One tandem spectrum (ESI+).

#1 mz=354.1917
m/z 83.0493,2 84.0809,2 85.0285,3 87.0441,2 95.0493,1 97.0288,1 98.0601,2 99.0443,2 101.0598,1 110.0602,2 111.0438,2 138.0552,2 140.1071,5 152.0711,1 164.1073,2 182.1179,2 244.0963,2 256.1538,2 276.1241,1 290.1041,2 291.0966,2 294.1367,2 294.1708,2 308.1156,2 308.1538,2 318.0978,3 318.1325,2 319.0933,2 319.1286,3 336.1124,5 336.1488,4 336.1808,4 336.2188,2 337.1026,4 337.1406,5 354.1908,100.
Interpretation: Best ion formula, uncertain: C18H28NO6+. This ion alone may not settle the call. (p = 0.62). Retention 0.7 min.
Assigned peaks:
- 354.1908 precursor
- 336.1808 C18H26NO5+
- 294.1708 C16H24NO4+
- 276.1241 C15H18NO4+
- 256.1538 C13H22NO4+
- 182.1179 C10H16NO2+
- 164.1073 C10H14NO+
- 152.0711 C8H10NO2+
- 140.1071 C8H14NO+
- 138.0552 C7H8NO2+
- 111.0438 C6H7O2+
- 110.0602 C6H8NO+
- 101.0598 C5H9O2+
- 99.0443 C5H7O2+
- 98.0601 C5H8NO+
- 97.0288 C5H5O2+
- 95.0493 C6H7O+
- 87.0441 C4H7O2+
- 85.0285 C4H5O2+
- 84.0809 C5H10N+
- 83.0493 C5H7O+

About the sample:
Source given for the study: environmental samples
Mass spectrometer: Q Exactive
Preparation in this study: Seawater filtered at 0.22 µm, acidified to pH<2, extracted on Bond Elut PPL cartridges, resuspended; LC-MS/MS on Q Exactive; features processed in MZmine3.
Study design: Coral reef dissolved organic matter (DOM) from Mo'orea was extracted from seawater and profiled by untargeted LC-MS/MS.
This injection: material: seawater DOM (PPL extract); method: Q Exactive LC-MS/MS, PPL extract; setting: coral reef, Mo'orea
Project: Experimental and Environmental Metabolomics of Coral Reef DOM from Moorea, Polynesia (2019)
